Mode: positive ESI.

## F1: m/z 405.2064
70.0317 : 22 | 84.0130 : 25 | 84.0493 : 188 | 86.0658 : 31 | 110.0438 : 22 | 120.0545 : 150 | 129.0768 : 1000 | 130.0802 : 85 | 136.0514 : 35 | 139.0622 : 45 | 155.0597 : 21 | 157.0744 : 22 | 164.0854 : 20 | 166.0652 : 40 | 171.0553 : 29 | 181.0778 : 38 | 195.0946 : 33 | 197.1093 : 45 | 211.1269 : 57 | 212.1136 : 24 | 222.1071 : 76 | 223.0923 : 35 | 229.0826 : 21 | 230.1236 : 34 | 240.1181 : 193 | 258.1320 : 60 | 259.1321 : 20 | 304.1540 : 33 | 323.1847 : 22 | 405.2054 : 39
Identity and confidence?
Reads as magnesium adduct ion (MgC14H34N2O8Na+). Retention 1.9 min.

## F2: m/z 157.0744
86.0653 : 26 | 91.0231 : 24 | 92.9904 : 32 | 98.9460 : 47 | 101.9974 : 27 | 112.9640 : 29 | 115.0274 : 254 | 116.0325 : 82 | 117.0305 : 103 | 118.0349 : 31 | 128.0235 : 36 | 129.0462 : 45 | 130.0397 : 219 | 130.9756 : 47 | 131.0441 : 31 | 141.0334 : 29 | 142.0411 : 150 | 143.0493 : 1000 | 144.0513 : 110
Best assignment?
Neutral losses: C3H6 to 115.0274. No confident formula. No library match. Retention 2.2 min.

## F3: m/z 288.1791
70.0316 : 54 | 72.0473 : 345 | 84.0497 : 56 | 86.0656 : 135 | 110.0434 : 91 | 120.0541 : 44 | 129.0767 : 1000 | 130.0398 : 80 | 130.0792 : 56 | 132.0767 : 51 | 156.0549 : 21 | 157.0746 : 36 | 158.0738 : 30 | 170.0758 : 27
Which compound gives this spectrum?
Reads as magnesium adduct ion (MgC13H28O5+). Retention 2.2 min.

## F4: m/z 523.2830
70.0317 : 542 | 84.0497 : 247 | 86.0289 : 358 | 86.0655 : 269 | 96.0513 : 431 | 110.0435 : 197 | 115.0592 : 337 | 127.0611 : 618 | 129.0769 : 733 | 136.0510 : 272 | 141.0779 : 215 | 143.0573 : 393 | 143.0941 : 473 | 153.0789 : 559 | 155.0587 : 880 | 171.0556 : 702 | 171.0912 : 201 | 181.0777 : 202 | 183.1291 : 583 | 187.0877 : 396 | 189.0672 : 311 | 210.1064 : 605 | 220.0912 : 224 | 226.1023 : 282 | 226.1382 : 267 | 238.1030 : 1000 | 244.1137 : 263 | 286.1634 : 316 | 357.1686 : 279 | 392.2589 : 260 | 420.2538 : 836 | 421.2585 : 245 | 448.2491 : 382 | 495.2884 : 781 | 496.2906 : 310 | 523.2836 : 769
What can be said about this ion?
Neutral losses: C2H5NO2 to 448.2491. Fragments with one fitting formula: 171.0912 C11H11N2+. No confident formula. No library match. Retention 2.3 min.

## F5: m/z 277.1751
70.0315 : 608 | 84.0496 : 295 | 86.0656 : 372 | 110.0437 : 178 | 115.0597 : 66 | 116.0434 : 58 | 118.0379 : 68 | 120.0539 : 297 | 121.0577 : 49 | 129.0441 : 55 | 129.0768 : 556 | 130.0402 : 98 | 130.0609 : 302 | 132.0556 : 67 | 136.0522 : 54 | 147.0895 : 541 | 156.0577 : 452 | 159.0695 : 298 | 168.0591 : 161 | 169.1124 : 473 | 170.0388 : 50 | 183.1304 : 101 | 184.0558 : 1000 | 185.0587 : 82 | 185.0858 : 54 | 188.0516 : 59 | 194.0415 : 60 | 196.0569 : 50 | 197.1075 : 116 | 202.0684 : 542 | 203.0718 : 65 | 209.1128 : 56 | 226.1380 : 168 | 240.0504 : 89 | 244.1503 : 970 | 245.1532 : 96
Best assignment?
No confident formula. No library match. Retention 2.4 min.

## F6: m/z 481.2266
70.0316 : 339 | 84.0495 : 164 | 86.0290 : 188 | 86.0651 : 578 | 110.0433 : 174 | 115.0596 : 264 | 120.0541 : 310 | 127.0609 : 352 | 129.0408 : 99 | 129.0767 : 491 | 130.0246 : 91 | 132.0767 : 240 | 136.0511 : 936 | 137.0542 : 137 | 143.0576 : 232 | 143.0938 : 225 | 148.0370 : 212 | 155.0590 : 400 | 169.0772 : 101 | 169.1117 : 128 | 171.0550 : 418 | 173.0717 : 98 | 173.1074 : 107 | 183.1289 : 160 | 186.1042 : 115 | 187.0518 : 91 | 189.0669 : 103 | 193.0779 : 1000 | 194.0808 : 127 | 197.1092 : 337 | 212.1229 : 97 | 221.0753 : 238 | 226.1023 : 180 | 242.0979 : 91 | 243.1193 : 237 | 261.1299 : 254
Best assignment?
Fragments with one fitting formula: 173.1074 C11H13N2+. No confident formula. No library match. Retention 2.4 min.

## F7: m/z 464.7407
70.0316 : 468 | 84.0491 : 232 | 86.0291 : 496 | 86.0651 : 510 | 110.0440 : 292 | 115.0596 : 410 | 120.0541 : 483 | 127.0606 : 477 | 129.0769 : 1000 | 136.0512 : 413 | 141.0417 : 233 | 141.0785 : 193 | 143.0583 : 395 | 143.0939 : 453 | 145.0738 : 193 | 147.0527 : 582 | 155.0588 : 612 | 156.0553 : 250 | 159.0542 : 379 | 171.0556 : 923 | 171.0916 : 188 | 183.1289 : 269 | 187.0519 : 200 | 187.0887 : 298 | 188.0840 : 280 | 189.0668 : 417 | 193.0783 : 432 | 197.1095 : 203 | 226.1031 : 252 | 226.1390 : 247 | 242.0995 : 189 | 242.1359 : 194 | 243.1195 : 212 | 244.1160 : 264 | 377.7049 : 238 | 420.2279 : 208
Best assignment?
Fragments with one fitting formula: 171.0916 C11H11N2+, 156.0553 C9H6N3+. No confident formula. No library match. Retention 2.5 min.

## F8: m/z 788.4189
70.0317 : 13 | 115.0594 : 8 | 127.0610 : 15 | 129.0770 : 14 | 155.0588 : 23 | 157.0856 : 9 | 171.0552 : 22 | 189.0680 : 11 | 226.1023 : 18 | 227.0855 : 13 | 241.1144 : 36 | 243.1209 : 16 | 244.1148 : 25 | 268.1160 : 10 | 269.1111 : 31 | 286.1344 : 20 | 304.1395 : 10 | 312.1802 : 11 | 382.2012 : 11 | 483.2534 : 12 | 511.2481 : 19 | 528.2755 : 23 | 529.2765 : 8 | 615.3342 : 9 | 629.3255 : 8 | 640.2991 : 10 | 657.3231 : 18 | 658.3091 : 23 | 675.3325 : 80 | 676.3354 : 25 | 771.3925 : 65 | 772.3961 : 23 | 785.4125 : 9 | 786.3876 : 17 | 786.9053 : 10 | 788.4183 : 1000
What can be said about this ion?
Neutral losses: NH3 to 771.3925. Fragments with one fitting formula: 157.0856 C8H13O3+. No confident formula. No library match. Retention 2.6 min.

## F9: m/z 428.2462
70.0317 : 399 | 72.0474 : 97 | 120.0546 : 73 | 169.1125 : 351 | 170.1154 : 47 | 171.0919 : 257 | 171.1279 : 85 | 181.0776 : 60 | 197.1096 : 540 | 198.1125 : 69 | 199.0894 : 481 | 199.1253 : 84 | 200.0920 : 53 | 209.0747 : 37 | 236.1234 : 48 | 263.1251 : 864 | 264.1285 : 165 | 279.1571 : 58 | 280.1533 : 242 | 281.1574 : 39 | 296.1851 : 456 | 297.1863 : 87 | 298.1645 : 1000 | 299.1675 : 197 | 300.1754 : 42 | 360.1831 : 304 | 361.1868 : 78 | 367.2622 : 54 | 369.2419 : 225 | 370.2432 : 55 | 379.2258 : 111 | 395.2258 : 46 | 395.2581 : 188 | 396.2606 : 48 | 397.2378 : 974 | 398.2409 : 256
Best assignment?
Neutral losses: C5H8 to 360.1831. Fragments with one fitting formula: 171.0919 C11H11N2+. No confident formula. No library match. Retention 3.3 min.

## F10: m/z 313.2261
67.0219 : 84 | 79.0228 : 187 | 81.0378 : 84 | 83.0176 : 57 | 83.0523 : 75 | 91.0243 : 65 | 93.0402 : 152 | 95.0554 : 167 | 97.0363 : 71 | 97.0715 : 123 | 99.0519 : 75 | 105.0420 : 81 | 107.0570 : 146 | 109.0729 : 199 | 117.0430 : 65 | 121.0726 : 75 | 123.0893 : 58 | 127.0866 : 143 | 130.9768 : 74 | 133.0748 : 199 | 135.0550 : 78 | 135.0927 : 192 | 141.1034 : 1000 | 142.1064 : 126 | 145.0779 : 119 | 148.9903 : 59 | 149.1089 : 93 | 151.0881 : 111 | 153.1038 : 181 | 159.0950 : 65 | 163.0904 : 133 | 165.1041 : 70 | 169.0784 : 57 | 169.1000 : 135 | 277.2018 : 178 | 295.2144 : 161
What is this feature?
Neutral losses: H2O to 295.2144. Fragments with one fitting formula: 127.0866 C6H11N2O+. No confident formula. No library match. Retention 4.1 min.

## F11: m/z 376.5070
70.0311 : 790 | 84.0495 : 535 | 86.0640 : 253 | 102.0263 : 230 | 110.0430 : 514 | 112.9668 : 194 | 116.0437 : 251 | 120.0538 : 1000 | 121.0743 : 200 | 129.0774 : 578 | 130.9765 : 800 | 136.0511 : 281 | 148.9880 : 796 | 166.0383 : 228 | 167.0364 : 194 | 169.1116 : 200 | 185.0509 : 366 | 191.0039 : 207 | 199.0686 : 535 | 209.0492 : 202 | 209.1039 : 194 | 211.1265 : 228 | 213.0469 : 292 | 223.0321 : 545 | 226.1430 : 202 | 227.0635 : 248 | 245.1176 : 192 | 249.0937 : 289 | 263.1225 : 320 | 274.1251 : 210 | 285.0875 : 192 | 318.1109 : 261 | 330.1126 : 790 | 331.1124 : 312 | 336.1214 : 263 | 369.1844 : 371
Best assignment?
Reads as inorganic or metal-containing ion. A better scan would help confirm this. Retention 4.1 min.

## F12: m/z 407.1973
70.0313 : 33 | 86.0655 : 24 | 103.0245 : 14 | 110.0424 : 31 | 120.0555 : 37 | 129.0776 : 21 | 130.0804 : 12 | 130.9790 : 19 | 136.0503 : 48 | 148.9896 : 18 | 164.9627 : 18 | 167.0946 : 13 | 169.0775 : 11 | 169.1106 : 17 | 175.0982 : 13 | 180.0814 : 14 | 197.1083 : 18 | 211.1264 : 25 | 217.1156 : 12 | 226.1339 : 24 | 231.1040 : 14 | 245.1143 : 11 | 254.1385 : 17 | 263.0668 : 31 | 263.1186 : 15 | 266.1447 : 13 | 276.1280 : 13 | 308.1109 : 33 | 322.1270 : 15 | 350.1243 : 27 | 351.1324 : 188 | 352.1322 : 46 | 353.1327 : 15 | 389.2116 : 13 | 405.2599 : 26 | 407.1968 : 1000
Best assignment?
No confident formula. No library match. Retention 4.1 min.

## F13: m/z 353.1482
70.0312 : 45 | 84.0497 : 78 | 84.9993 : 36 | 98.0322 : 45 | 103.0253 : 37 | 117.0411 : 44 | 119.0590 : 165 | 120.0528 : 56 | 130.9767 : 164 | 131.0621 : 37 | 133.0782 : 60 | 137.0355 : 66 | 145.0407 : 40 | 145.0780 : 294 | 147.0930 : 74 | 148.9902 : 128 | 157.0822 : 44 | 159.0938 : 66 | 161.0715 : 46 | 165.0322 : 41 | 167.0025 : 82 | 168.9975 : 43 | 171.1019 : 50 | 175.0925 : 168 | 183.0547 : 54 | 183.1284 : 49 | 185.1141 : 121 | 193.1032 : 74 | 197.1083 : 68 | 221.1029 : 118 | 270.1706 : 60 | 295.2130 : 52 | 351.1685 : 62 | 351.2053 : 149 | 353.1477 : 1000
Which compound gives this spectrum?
Ion formula probably C18H22N2NaO4+. A better scan would help confirm this. Retention 4.2 min.

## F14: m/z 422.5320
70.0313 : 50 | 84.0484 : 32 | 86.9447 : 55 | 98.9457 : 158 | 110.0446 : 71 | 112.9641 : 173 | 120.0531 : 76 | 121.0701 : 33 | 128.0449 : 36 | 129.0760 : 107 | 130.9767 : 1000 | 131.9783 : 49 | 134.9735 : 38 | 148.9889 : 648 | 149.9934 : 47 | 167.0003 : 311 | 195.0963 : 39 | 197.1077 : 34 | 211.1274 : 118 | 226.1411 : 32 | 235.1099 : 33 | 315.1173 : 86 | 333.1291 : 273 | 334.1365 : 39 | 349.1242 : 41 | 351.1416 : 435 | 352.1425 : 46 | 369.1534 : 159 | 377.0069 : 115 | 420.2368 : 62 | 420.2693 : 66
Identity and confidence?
Reads as inorganic or metal-containing ion. A better scan would help confirm this. Retention 4.3 min.

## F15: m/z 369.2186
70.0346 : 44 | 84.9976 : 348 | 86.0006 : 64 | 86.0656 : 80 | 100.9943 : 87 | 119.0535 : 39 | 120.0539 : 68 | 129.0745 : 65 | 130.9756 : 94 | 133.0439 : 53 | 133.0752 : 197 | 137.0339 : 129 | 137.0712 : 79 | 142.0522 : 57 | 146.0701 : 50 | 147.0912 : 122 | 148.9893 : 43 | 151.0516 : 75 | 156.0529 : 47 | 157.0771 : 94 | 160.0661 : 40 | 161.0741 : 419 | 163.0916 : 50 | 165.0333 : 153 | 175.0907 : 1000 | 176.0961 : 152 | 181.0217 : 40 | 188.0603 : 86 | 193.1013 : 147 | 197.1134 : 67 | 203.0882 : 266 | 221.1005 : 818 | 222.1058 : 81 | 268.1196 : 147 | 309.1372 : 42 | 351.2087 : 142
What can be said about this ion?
Fragments with one fitting formula: 147.0912 C9H11N2+, 137.0712 C7H9N2O+. No confident formula. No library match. Retention 4.3 min.

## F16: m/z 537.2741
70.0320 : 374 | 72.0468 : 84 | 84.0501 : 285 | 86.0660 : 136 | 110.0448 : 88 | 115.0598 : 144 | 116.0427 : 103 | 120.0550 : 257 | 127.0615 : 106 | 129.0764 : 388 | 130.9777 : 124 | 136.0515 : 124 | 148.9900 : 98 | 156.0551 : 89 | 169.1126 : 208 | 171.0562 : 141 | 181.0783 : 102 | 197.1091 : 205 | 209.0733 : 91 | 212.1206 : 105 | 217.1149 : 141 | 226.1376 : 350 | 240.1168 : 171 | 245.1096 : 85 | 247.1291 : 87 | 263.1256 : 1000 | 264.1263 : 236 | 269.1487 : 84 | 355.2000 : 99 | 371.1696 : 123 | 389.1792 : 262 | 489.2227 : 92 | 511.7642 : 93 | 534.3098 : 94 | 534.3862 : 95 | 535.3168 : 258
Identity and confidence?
Fragments with one fitting formula: 156.0551 C9H6N3+. No confident formula. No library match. Retention 4.4 min.

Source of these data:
Source: Staphylococcus sp.
MS platform: impact HD
Preparation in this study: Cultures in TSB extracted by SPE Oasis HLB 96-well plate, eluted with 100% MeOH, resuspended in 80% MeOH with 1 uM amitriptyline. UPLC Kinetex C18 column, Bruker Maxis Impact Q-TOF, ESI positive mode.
Medium: TSB
Material: culture extract of skin isolate
Extract: SPE HLB, 100% MeOH elution
Setting: human skin isolate
Data set: Human Skin Microbiome Isolates
